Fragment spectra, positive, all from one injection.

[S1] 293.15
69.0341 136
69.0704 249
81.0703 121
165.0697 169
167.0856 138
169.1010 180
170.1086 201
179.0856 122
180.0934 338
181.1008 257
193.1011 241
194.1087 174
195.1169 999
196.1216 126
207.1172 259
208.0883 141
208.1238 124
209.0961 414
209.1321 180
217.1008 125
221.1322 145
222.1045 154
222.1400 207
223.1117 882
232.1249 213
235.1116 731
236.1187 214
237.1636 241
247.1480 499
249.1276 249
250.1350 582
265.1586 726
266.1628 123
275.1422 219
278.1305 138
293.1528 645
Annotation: Fragments with one fitting formula: 169.1010 C13H13+, 81.0703 C6H9+, 69.0704 C5H9+, 69.0341 C4H5O+. It comes off at 8.4 min.

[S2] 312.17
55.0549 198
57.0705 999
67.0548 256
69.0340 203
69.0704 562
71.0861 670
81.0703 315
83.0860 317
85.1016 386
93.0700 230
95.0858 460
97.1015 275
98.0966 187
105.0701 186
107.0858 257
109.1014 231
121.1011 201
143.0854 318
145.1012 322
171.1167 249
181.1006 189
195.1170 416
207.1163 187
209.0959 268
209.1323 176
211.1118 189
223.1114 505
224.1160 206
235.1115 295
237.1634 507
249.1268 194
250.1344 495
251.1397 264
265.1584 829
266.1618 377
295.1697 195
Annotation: Fragments with one fitting formula: 171.1167 C13H15+, 143.0854 C11H11+, 109.1014 C8H13+, 107.0858 C8H11+, 105.0701 C8H9+, 98.0966 C6H12N+, 97.1015 C7H13+, 95.0858 C7H11+, 93.0700 C7H9+, 85.1016 C6H13+, 83.0860 C6H11+, 81.0703 C6H9+, 71.0861 C5H11+, 69.0704 C5H9+, 69.0340 C4H5O+, 67.0548 C5H7+. It comes off at 8.4 min.

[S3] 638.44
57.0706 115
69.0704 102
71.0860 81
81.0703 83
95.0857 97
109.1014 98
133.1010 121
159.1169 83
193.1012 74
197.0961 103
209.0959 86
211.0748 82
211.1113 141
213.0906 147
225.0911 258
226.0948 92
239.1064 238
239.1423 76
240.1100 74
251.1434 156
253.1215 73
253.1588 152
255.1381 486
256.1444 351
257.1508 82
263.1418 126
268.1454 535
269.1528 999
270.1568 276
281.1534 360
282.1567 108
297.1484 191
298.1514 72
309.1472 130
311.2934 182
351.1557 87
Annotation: Fragments with one fitting formula: 159.1169 C12H15+, 109.1014 C8H13+, 95.0857 C7H11+, 81.0703 C6H9+, 71.0860 C5H11+, 69.0704 C5H9+. It comes off at 8.4 min.

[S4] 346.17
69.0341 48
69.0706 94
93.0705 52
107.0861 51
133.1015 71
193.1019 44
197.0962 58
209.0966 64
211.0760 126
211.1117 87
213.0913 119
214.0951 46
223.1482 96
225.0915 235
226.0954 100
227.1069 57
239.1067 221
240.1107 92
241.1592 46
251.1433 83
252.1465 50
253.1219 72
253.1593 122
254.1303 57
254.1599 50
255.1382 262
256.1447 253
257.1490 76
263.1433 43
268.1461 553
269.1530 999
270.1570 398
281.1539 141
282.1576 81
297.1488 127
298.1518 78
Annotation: Fragments with one fitting formula: 107.0861 C8H11+, 93.0705 C7H9+. It comes off at 8.4 min.

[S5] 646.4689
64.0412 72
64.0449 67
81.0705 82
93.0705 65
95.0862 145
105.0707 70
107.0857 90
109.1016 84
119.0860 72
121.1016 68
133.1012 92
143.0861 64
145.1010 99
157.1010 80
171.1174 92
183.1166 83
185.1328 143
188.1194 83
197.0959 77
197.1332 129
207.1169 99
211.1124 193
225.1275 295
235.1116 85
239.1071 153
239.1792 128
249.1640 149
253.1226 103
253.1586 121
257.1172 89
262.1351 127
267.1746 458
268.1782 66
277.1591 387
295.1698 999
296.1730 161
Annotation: Fragments with one fitting formula: 171.1174 C13H15+, 157.1010 C12H13+, 143.0861 C11H11+, 119.0860 C9H11+, 109.1016 C8H13+, 107.0857 C8H11+, 95.0862 C7H11+, 93.0705 C7H9+, 81.0705 C6H9+. It comes off at 8.4 min.

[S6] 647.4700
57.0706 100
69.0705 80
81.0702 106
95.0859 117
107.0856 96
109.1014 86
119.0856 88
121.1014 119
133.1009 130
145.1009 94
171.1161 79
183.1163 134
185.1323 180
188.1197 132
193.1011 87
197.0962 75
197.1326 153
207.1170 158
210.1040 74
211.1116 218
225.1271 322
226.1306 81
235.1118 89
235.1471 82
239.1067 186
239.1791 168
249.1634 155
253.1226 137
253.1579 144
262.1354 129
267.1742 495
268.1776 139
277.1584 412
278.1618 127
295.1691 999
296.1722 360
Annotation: Fragments with one fitting formula: 119.0856 C9H11+, 109.1014 C8H13+, 107.0856 C8H11+, 95.0859 C7H11+, 81.0702 C6H9+, 69.0705 C5H9+. It comes off at 8.4 min.

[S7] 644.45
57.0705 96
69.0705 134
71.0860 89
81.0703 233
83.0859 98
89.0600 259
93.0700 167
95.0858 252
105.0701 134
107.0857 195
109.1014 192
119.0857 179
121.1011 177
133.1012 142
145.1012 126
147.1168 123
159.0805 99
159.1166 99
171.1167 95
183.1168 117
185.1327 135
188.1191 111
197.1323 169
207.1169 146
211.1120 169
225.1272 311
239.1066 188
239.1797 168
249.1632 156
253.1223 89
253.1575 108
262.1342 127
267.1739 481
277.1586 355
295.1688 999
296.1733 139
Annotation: Fragments with one fitting formula: 171.1167 C13H15+, 159.1166 C12H15+, 147.1168 C11H15+, 119.0857 C9H11+, 109.1014 C8H13+, 107.0857 C8H11+, 105.0701 C8H9+, 95.0858 C7H11+, 93.0700 C7H9+, 89.0600 C4H9O2+, 83.0859 C6H11+, 81.0703 C6H9+, 71.0860 C5H11+, 69.0705 C5H9+, 57.0705 C4H9+. It comes off at 8.4 min.

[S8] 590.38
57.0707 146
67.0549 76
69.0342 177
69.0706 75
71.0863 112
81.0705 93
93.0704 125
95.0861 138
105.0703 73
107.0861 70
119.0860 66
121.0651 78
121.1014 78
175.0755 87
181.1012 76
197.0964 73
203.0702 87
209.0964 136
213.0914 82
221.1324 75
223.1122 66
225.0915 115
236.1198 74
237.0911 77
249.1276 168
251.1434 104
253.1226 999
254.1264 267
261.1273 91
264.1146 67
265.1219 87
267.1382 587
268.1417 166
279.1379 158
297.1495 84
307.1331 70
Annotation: Fragments with one fitting formula: 121.0651 C8H9O+, 119.0860 C9H11+, 107.0861 C8H11+, 105.0703 C8H9+, 95.0861 C7H11+, 93.0704 C7H9+, 81.0705 C6H9+. It comes off at 8.5 min.

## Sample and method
Species: Euphorbiaceae
MS platform: Q-Exactive Plus
Preparation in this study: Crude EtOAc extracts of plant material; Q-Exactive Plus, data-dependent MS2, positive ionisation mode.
Material: plant crude extract
Setting: New Caledonia
Extract: ethyl acetate
Method: Q-Exactive Plus, ddMS2, positive mode
Project: New Caledonian Euphorbiaceae part1
Repository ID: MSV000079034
